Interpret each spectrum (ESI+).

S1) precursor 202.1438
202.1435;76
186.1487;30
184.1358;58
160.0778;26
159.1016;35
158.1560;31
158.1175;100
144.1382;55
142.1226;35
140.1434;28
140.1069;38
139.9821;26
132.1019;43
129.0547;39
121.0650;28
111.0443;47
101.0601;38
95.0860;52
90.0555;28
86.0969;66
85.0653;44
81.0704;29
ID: Likely formula C10H19NO3 ([M+H]+, ion C10H20NO3+). Retention time: 1.1 min.
Peak assignments: 81.0704 = C6H9+; 85.0653 = C5H9O+; 86.0969 = C5H12N+; 90.0555 = C3H8NO2+; 95.0860 = C7H11+; 101.0601 = C5H9O2+; 111.0443 = C6H7O2+ loss of C4H13NO; 121.0650 = C8H9O+ loss of C2H11NO2; 129.0547 = C6H9O3+ loss of C4H11N; 132.1019 = C6H14NO2+ loss of C4H6O; 140.1069 = C8H14NO+ loss of C2H6O2; 140.1434 = C9H18N+ loss of CH2O3; 142.1226 = C8H16NO+ loss of C2H4O2; 144.1382 = C8H18NO+ loss of C2H2O2; 158.1175 = C8H16NO2+ loss of C2H4O; 159.1016 = C8H15O3+ loss of C2H5N; 202.1435 = C10H20NO3+ (precursor)

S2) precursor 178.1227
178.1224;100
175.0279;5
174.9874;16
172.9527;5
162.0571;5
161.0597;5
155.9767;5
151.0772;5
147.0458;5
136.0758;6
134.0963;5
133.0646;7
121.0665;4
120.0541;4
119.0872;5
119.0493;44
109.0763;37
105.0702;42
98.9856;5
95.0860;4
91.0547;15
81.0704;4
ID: Likely formula C11H15NO ([M+H]+, ion C11H16NO+). Retention time: 1.1 min.
Peak assignments: 81.0704 = C6H9+ loss of C5H7NO; 91.0547 = C7H7+ loss of C4H9NO; 95.0860 = C7H11+ loss of C4H5NO; 105.0702 = C8H9+ loss of C3H7NO; 119.0493 = C8H7O+ loss of C3H9N; 133.0646 = C9H9O+ loss of C2H7N; 134.0963 = C9H12N+ loss of C2H4O; 136.0758 = C8H10NO+ loss of C3H6; 178.1224 = C11H16NO+ (precursor)

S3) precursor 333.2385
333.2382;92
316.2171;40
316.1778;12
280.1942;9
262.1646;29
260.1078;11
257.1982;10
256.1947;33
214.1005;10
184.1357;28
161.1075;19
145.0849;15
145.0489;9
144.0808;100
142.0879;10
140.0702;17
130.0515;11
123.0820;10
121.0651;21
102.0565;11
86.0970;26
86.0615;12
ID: By mass alone: 121.0651 C8H9O+, 86.0970 C5H12N+. No formula scored well. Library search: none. Retention time: 1.1 min.

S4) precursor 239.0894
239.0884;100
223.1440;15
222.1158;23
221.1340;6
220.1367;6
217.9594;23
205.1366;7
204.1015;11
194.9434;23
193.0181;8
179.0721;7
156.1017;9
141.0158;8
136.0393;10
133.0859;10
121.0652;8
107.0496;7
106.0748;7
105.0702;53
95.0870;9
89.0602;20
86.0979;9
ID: By mass alone: 89.0602 C4H9O2+. No formula scored well. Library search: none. Retention time: 1.1 min.

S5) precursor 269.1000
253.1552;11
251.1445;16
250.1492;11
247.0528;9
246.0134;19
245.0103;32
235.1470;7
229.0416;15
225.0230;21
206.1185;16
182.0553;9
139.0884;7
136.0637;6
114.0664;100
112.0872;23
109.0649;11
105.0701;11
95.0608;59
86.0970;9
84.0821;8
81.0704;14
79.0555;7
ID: By mass alone: 114.0664 C4H8N3O+, 112.0872 C5H10N3+, 109.0649 C7H9O+, 105.0701 C8H9+, 95.0608 C5H7N2+, 86.0970 C5H12N+, 81.0704 C6H9+. No formula scored well. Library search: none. Retention time: 1.1 min.

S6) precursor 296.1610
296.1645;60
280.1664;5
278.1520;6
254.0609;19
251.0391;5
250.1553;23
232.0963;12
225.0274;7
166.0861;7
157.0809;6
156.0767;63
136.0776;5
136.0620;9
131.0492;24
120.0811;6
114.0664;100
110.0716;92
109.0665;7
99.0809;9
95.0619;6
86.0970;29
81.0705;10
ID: Neutral losses: CH2O2 to 250.1553. Candidate ion formulas, none certain: C14H22N3O4+ 0.84. If right, neutral C14H21N3O4, [M+H]+. Assuming C14H22N3O4+: fragments: 250.1553 C13H20N3O2+, 232.0963 C13H14NO3+, 166.0861 C9H12NO2+, 156.0767 C6H10N3O2+, 131.0492 C9H7O+, 120.0811 C8H10N+, 114.0664 C4H8N3O+, 110.0716 C5H8N3+, 99.0809 C6H11O+, 86.0970 C5H12N+, 81.0705 C6H9+. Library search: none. Retention time: 1.1 min.

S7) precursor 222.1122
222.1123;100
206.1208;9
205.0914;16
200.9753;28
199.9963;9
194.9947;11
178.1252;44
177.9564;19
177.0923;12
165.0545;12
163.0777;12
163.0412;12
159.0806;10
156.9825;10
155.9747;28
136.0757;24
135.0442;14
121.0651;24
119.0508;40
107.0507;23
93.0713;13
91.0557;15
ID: Best ion formula, uncertain: C12H16NO3+. Retention time: 1.1 min.

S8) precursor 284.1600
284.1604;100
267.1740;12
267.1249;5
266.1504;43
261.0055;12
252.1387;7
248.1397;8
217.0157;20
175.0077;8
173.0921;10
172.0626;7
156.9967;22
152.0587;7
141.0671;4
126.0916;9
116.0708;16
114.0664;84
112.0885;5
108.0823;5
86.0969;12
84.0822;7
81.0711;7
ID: Neutral losses: H2O to 266.1504. Candidate ion formulas, none certain: C13H22N3O4+ 0.79. If right, neutral C13H21N3O4, [M+H]+. Assuming C13H22N3O4+: fragments: 266.1504 C13H20N3O3+, 248.1397 C13H18N3O2+, 173.0921 C7H13N2O3+, 141.0671 C6H9N2O2+, 126.0916 C7H12NO+, 114.0664 C4H8N3O+, 86.0969 C5H12N+. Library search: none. Retention time: 1.1 min.

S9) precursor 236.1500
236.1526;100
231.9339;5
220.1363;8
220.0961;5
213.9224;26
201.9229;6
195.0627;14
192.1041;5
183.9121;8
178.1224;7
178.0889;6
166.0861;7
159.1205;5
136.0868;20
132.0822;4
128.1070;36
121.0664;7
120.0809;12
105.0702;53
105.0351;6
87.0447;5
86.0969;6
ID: By mass alone: 136.0868 C7H10N3+, 128.1070 C7H14NO+, 87.0447 C4H7O2+, 86.0969 C5H12N+. No formula scored well. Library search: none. Retention time: 1.2 min.

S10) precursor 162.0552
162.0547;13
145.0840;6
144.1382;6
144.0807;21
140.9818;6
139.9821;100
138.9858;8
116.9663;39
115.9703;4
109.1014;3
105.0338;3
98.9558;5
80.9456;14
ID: Best ion formula, uncertain: C9H8NO2+. The call may need more than this one scan. Much of the strong signal is not assigned to this ion. Retention time: 1.2 min.

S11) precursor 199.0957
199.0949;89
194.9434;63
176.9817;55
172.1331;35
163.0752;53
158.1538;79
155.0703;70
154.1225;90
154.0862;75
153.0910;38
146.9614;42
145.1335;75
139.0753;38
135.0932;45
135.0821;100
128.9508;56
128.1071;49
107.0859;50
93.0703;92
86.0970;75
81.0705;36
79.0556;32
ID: Neutral losses: 2 H2O to 163.0752, CH2O2 to 153.0910, C2H4O2 to 139.0753. By mass alone: 155.0703 C8H11O3+, 107.0859 C8H11+, 93.0703 C7H9+, 81.0705 C6H9+. No formula scored well. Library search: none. Retention time: 1.2 min.

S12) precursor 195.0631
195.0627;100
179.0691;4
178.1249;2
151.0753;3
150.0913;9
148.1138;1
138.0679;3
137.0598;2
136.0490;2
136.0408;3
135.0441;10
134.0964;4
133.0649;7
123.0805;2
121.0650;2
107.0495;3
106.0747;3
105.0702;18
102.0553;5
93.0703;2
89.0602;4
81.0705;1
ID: Likely formula C8H12O4 ([M+Na]+, ion C8H12NaO4+). This scan alone may not settle the call. Retention time: 1.2 min.
Peak assignments: 81.0705 = C6H9+; 89.0602 = C4H9O2+; 93.0703 = C7H9+; 107.0495 = C7H7O+ loss of CH5NaO3; 121.0650 = C8H9O+ loss of H3NaO3; 135.0441 = C8H7O2+ loss of H5NaO2; 137.0598 = C8H9O2+ loss of H3NaO2; 138.0679 = C8H10O2+•; 195.0627 = C8H12NaO4+ (precursor)

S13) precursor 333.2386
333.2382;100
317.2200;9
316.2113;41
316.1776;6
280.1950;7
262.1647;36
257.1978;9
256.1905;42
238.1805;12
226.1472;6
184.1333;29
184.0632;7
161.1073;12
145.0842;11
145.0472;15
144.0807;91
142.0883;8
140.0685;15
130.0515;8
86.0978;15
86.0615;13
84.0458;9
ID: Candidate ion formulas, none certain: C16H33N2O5+ 0.91. If right, neutral C16H32N2O5, [M+H]+. Assuming C16H33N2O5+: main product ions: 316.2113 C16H30NO5+, 262.1647 C12H24NO5+, 256.1905 C14H26NO3+, 238.1805 C14H24NO2+, 184.1333 C10H18NO2+, 161.1073 C10H13N2+, 144.0807 C10H10N+. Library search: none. Retention time: 1.2 min.

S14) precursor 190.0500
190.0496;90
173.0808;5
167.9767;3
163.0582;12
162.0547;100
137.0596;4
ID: [M+H]+ of C10H7NO3, probably Kynurenic acid, O=C(O)c1cc(=O)c2ccccc2[nH]1. Likely class: Quinolines and derivatives. This scan alone may not settle the call. Retention time: 1.2 min.
Structure candidates for C10H7NO3 [M+H]+, most likely first: 0.72 Kynurenic acid, O=C(O)c1cc(=O)c2ccccc2[nH]1; 0.28 other
Peak assignments: 162.0547 = C9H8NO2+ loss of CO; 190.0496 = C10H8NO3+ (precursor)

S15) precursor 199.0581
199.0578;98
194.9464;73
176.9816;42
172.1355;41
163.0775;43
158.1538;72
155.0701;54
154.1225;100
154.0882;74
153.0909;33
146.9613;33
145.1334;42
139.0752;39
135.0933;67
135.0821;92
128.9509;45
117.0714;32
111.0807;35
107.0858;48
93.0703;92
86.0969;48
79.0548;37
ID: No formula scored well. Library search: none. Retention time: 1.2 min.

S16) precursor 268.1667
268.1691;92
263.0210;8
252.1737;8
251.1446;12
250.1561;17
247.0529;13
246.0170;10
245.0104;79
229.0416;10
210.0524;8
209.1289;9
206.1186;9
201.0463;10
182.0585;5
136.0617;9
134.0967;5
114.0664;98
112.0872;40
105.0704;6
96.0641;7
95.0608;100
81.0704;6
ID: Neutral losses: H2O to 250.1561. By mass alone: 134.0967 C9H12N+, 114.0664 C4H8N3O+, 112.0872 C5H10N3+, 105.0704 C8H9+, 95.0608 C5H7N2+, 81.0704 C6H9+. No formula scored well. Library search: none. Retention time: 1.2 min.

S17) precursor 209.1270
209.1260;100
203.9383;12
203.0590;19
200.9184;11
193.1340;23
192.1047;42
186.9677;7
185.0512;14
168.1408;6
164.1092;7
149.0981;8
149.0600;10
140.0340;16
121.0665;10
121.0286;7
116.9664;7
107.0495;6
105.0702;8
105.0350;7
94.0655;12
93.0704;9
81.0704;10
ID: Best ion formula, uncertain: C9H18N2NaO2+. This ion alone may not settle the call. Retention time: 1.2 min.

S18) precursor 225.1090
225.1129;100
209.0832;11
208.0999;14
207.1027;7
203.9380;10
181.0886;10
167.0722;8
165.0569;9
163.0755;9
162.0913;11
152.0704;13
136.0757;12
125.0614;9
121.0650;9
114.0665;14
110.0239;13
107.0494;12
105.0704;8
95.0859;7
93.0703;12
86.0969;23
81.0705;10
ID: By mass alone: 114.0665 C4H8N3O+, 95.0859 C7H11+, 81.0705 C6H9+. No formula scored well. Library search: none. Retention time: 1.2 min.

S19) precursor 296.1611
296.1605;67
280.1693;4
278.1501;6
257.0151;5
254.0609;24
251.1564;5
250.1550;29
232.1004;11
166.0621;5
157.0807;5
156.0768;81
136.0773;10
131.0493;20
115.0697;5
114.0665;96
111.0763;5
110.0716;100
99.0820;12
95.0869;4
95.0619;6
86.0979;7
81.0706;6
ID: Neutral losses: CH2O2 to 250.1550. Candidate ion formulas, none certain: C14H22N3O4+ 0.84. If right, neutral C14H21N3O4, [M+H]+. Assuming C14H22N3O4+: assigned ions: 278.1501 C14H20N3O3+, 250.1550 C13H20N3O2+, 166.0621 C7H8N3O2+, 156.0768 C6H10N3O2+, 131.0493 C9H7O+, 114.0665 C4H8N3O+, 110.0716 C5H8N3+, 81.0706 C6H9+. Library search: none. Retention time: 1.2 min.

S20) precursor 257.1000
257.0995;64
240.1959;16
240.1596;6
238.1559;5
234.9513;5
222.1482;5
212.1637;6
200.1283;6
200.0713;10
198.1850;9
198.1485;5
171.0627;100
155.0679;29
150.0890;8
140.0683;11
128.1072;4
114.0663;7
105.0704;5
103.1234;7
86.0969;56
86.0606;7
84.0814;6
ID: By mass alone: 114.0663 C4H8N3O+, 103.1234 C5H15N2+, 86.0969 C5H12N+, 86.0606 C4H8NO+, 84.0814 C5H10N+. No formula scored well. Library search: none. Retention time: 1.2 min.

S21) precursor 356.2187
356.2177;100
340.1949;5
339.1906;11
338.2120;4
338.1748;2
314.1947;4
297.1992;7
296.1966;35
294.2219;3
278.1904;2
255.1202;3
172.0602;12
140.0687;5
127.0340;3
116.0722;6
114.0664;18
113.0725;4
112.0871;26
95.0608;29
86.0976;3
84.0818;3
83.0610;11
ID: Best ion formula, uncertain: C17H30N3O5+. Retention time: 1.3 min.
Peak assignments: 83.0610 = C4H7N2+; 84.0818 = C5H10N+; 86.0976 = C5H12N+; 95.0608 = C5H7N2+; 112.0871 = C5H10N3+; 114.0664 = C4H8N3O+; 172.0602 = C7H10NO4+; 296.1966 = C15H26N3O3+ loss of C2H4O2; 356.2177 = C17H30N3O5+ (precursor)

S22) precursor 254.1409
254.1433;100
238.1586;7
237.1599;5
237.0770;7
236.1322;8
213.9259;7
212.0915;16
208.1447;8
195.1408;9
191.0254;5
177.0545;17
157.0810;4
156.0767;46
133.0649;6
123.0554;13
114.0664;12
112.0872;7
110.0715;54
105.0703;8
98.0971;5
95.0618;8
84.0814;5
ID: By mass alone: 112.0872 C5H10N3+, 110.0715 C5H8N3+, 105.0703 C8H9+, 98.0971 C6H12N+, 84.0814 C5H10N+. No formula scored well. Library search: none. Retention time: 1.3 min.

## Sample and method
Species named by the depositors: Homo sapiens
Instrument: Q Exactive
Preparation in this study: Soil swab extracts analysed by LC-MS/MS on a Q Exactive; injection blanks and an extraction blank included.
Run details: treatment: corpse decomposition; health: post rupture; material: soil beneath corpse left hip; setting: pine forest; time: 18 days since placement
Project: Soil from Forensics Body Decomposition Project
